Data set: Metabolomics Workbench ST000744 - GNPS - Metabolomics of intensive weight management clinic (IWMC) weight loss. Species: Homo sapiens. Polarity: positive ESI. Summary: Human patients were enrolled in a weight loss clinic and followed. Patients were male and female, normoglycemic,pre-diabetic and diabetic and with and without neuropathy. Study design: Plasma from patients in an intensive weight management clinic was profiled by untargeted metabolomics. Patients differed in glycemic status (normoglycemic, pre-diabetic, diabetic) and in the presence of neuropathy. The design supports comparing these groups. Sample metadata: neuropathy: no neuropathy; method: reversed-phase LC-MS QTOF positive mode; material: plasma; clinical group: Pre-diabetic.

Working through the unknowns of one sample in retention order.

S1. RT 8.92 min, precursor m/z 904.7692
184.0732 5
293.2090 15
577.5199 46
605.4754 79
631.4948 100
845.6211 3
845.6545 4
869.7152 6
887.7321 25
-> Tentative composition C55H102NO8+.
Peak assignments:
m/z 293.2090 C18H29O3+
m/z 577.5199 C37H69O4+
m/z 605.4754 C37H65O6+
m/z 631.4948 C39H67O6+
m/z 869.7152 C55H97O7+
m/z 887.7321 C55H99O8+

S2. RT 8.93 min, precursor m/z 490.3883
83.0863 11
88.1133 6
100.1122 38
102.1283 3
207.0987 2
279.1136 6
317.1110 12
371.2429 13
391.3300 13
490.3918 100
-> Low-mass fragments fit 102.1283 C6H16N+, 100.1122 C6H14N+, 83.0863 C6H11+.

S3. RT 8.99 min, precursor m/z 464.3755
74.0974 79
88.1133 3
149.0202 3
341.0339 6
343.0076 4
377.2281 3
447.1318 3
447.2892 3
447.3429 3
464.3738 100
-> Tentative composition C28H50NO4+. A better scan would help confirm this. (p = 0.73).
Peak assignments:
m/z 74.0974 C4H12N+
m/z 464.3738 C28H50NO4+ (precursor)

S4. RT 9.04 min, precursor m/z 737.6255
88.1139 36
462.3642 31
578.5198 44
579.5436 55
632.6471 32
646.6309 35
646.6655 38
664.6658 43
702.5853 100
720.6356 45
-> Losses from the precursor: H2O + NH3 to 702.5853.

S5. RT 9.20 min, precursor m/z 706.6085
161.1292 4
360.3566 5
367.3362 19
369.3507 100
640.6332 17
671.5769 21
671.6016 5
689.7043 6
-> Likely the lipid CE 20:4;O (C47H76O3, [M+NH4]+). (p = 0.90).
Peak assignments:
m/z 367.3362 C27H43+
m/z 369.3507 C27H45+
m/z 671.5769 C47H75O2+

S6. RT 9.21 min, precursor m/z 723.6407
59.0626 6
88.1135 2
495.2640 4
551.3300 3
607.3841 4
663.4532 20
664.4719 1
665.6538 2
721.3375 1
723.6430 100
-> Tentative composition C47H83N2O3+. This ion alone may not settle the call.

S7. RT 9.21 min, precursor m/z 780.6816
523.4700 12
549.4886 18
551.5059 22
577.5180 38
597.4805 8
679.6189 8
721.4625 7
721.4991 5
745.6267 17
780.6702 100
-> Unknown.

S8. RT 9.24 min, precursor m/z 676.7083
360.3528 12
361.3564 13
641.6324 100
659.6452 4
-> Likely inorganic or metal-containing ion. (p = 0.80)

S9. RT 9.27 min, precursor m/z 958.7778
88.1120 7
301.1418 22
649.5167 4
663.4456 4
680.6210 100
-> Tentative composition C56H105NNaO9+. This ion alone may not settle the call. (p = 0.58).
Peak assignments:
m/z 88.1120 C5H14N+
m/z 663.4456 C36H64NaO9+
m/z 680.6210 C42H82NO5+

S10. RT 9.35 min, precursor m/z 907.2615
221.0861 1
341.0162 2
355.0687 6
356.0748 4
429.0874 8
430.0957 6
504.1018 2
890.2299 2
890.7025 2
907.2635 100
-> Losses from the precursor: NH3 to 890.2299.

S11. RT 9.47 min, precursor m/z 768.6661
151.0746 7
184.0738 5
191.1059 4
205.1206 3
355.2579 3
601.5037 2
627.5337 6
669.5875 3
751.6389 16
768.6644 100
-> Tentative composition C53H86NO2+. Class: Prenol lipids. (p = 0.75).
Peak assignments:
m/z 151.0746 C9H11O2+
m/z 191.1059 C12H15O2+
m/z 205.1206 C13H17O2+
m/z 751.6389 C53H83O2+
m/z 768.6644 C53H86NO2+ (precursor)

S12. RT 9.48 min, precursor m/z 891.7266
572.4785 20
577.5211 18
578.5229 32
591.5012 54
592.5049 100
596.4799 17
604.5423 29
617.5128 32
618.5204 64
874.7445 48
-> Tentative composition C57H96NO6+. What was isolated is the M+1 isotope of that ion. (p = 0.53)

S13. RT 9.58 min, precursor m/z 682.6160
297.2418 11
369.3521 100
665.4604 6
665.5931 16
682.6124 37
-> Likely the lipid CE 18:2;O (C45H76O3, [M+NH4]+). (p = 0.84).
Peak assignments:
m/z 297.2418 C18H33O3+
m/z 369.3521 C27H45+
m/z 682.6124 C45H80NO3+ (precursor)

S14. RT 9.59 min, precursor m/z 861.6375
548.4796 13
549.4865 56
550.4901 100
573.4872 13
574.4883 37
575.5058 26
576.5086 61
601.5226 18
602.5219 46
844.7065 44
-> Tentative composition C53H90KO6+.
Peak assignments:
m/z 549.4865 C35H65O4+
m/z 573.4872 C37H65O4+
m/z 575.5058 C37H67O4+
m/z 601.5226 C39H69O4+

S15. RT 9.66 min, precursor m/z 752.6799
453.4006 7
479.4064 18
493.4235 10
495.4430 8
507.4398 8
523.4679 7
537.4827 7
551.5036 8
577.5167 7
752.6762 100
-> Tentative composition C46H90NO6+. (p = 0.68).
Peak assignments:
m/z 479.4064 C30H55O4+
m/z 493.4235 C31H57O4+
m/z 495.4430 C31H59O4+
m/z 507.4398 C32H59O4+
m/z 523.4679 C33H63O4+
m/z 537.4827 C34H65O4+
m/z 551.5036 C35H67O4+
m/z 577.5167 C37H69O4+
m/z 752.6762 C46H90NO6+ (precursor)

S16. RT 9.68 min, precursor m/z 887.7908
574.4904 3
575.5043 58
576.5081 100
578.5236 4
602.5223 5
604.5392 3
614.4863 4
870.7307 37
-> Tentative composition C56H104NO6+.

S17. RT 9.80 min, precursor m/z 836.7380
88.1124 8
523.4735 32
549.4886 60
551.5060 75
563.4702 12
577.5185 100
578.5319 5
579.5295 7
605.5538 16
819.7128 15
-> Tentative composition C51H98NO7+. (p = 0.67).
Peak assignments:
m/z 523.4735 C33H63O4+
m/z 549.4886 C35H65O4+
m/z 551.5060 C35H67O4+
m/z 563.4702 C35H63O5+
m/z 577.5185 C37H69O4+
m/z 579.5295 C37H71O4+
m/z 605.5538 C39H73O4+

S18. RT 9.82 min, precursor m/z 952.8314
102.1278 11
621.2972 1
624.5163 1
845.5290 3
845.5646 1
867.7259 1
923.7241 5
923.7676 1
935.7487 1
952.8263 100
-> Tentative composition C61H110NO6+. (p = 0.73).
Peak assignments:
m/z 624.5163 C37H70NO6+
m/z 952.8263 C61H110NO6+ (precursor)

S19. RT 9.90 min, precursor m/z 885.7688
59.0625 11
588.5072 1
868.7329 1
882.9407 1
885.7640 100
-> Composition C55H101N2O6+; not identified further. This ion alone may not settle the call.

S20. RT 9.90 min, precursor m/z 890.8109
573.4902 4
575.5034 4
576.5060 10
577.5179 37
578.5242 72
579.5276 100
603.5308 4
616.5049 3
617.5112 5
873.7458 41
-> Tentative composition C56H106NO6+. What was isolated is the M+2 isotope of that ion.

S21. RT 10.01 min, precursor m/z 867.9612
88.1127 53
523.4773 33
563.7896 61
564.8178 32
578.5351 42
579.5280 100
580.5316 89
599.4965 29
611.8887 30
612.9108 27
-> Low-mass fragments fit 88.1127 C5H14N+.

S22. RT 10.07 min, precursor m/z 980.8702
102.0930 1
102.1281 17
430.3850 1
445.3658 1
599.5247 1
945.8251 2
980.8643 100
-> Tentative composition C63H114NO6+. (p = 0.58).
Peak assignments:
m/z 430.3850 C25H52NO4+
m/z 445.3658 C29H49O3+
m/z 945.8251 C63H109O5+
m/z 980.8643 C63H114NO6+ (precursor)

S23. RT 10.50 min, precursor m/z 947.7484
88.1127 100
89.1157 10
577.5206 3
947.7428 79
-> Composition C59H104KO6+; not identified further. This ion alone may not settle the call.

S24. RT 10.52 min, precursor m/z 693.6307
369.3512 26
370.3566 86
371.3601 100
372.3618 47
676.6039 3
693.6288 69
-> Tentative formulas, best first: C46H81N2O2+ 0.47.

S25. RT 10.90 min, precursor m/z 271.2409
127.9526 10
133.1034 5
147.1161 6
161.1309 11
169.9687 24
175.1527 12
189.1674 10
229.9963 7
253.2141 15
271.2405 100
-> Unassigned.

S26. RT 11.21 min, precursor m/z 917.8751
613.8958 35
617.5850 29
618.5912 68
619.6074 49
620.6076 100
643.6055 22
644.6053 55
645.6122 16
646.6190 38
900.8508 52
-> Tentative composition C59H114NO5+.

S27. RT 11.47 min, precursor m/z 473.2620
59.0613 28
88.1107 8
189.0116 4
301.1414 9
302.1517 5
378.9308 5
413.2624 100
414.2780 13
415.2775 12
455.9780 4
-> Low-mass fragments fit 88.1107 C5H14N+, 59.0613 C2H7N2+.

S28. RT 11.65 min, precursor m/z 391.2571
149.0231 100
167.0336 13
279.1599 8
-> Tentative formulas, best first: C22H35N2O4+ 0.10.

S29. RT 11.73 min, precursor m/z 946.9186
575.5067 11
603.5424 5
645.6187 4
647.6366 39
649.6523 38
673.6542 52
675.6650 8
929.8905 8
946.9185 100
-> Composition C61H120NO5+; not identified further. Class: Glycerolipids. (p = 0.98).
Peak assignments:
m/z 645.6187 C43H81O3+
m/z 647.6366 C43H83O3+
m/z 649.6523 C43H85O3+
m/z 675.6650 C45H87O3+
m/z 929.8905 C61H117O5+
m/z 946.9185 C61H120NO5+ (precursor)

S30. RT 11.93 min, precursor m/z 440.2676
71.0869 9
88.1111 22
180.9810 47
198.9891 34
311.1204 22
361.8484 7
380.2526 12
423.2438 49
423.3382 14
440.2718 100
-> Tentative formulas, best first: C20H42NO7S+ 0.62. If C20H42NO7S+: fragment formulas: 423.2438 C20H39O7S+, 198.9891 C4H7O7S+, 180.9810 C4H5O6S+.

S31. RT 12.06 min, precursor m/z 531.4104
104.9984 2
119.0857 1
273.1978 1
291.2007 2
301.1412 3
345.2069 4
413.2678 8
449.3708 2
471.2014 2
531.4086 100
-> Tentative composition C30H59O5S+.

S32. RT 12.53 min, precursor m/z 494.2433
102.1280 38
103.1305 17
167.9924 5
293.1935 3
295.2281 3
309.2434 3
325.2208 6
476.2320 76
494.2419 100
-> Losses from the precursor: H2O to 476.2320. Low-mass fragments fit 102.1280 C6H16N+. Tentative formulas, best first: C22H40NO9S+ 0.17.
